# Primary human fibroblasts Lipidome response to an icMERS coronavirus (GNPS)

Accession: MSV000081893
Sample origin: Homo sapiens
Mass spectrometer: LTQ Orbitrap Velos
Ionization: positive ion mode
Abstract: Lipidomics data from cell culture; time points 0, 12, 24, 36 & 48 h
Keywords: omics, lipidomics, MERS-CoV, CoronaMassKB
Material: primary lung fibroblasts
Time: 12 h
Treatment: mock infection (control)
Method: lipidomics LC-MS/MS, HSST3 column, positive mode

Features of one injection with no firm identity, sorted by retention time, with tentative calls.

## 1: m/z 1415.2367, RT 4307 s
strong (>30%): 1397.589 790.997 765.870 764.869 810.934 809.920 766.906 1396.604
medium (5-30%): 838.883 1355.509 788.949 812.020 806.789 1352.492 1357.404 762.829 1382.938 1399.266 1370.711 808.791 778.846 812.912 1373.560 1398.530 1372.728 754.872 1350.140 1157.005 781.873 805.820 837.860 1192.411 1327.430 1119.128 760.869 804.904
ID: Tentative composition C98H160NO4+. This ion alone may not settle the call. Much of the strong signal is not assigned to this ion.

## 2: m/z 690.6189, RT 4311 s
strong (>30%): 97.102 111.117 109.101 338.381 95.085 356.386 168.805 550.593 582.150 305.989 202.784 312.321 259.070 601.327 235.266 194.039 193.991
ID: Tentative composition C47H80NO2+.

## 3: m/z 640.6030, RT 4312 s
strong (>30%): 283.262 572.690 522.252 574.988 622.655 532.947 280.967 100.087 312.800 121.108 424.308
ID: Tentative composition C43H78NO2+.

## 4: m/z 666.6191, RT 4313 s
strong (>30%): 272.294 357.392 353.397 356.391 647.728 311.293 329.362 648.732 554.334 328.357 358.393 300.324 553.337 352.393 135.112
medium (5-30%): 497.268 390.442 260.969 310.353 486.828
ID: Composition C45H80NO2+; not identified further. A better scan would help confirm this.

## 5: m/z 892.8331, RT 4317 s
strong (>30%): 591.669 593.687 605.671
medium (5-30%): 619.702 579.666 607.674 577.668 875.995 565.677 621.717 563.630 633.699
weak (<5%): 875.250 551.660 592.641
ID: Tentative composition C56H110NO6+. A better scan would help confirm this.

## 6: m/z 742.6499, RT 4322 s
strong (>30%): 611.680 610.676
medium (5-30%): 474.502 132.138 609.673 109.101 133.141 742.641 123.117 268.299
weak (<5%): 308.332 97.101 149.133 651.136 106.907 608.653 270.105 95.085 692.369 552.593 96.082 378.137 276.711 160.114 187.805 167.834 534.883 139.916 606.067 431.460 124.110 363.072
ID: Tentative composition C51H84NO2+. A better scan would help confirm this.

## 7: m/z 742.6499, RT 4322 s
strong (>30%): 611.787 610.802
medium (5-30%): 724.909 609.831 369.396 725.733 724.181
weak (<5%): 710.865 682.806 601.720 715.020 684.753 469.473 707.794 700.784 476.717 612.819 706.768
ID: Tentative composition C51H84NO2+. A better scan would help confirm this. Much of the strong signal is not assigned to this ion.

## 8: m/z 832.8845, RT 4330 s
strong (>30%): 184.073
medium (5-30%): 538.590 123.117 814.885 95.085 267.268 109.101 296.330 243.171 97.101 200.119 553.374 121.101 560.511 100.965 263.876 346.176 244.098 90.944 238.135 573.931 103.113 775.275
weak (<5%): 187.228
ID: Small ions: 123.117 C9H15+, 109.101 C8H13+, 97.101 C7H13+, 95.085 C7H11+. No formula scored well. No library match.

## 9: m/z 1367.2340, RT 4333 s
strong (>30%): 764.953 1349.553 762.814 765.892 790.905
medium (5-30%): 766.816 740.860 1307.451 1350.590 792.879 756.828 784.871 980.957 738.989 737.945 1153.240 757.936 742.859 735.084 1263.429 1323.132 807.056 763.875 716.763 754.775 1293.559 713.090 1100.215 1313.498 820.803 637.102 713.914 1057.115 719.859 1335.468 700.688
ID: Tentative composition C94H160NO4+. This ion alone may not settle the call. Much of the strong signal is not assigned to this ion.

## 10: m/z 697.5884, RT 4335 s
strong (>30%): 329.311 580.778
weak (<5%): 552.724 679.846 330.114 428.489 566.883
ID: Composition C47H78NaO2+; not identified further. A better scan would help confirm this. Much of the strong signal is not assigned to this ion.

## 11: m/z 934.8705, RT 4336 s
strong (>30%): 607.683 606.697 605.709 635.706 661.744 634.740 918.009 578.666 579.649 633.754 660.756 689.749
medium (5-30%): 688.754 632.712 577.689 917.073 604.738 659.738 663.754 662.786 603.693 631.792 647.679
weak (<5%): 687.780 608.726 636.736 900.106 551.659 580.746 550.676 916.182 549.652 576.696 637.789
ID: Tentative composition C59H114NO6+. What was isolated is the M+2 isotope of that ion.

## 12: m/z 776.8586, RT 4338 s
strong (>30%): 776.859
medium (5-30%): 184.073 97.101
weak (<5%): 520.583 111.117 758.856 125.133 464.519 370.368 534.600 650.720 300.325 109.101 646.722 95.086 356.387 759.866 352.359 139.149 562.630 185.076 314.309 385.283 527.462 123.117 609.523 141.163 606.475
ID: Small ions: 141.163 C10H21+, 139.149 C10H19+, 125.133 C9H17+, 123.117 C9H15+, 111.117 C8H15+, 109.101 C8H13+, 97.101 C7H13+, 95.086 C7H11+. No formula scored well. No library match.

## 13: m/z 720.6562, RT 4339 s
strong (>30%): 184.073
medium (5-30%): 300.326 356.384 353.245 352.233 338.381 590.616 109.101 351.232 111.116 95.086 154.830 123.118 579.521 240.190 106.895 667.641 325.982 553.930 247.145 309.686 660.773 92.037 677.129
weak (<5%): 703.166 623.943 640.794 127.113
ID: Small ions: 123.118 C9H15+, 111.116 C8H15+, 109.101 C8H13+, 95.086 C7H11+. No formula scored well. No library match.

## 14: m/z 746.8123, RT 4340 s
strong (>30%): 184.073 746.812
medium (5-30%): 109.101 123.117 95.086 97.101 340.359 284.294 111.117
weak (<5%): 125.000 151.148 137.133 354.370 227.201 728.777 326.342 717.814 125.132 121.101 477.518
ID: Small ions: 123.117 C9H15+, 111.117 C8H15+, 109.101 C8H13+, 97.101 C7H13+, 95.086 C7H11+. No formula scored well. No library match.

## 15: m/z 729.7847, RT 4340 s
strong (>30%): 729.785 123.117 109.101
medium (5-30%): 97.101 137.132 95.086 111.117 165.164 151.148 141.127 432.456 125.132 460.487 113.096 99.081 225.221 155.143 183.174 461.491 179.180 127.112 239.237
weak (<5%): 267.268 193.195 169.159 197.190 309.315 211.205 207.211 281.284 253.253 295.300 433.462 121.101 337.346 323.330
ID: Formula candidates: C51H101O+, score 0.60. If right, neutral C51H100O, [M+H]+. Assuming C51H101O+: fragment formulas: 337.346 C23H45O+, 323.330 C22H43O+, 309.315 C21H41O+, 295.300 C20H39O+, 281.284 C19H37O+, 267.268 C18H35O+, 253.253 C17H33O+, 239.237 C16H31O+, 225.221 C15H29O+, 211.205 C14H27O+, 207.211 C15H27+, 197.190 C13H25O+, 193.195 C14H25+, 183.174 C12H23O+, 179.180 C13H23+, 169.159 C11H21O+, 165.164 C12H21+, 155.143 C10H19O+, 151.148 C11H19+, 141.127 C9H17O+, 137.132 C10H17+, 127.112 C8H15O+, 125.132 C9H17+, 123.117 C9H15+, 121.101 C9H13+, 113.096 C7H13O+, 111.117 C8H15+, 109.101 C8H13+, 99.081 C6H11O+, 97.101 C7H13+, 95.086 C7H11+. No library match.

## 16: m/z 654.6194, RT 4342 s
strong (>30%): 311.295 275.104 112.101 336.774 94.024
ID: Tentative composition C44H80NO2+.
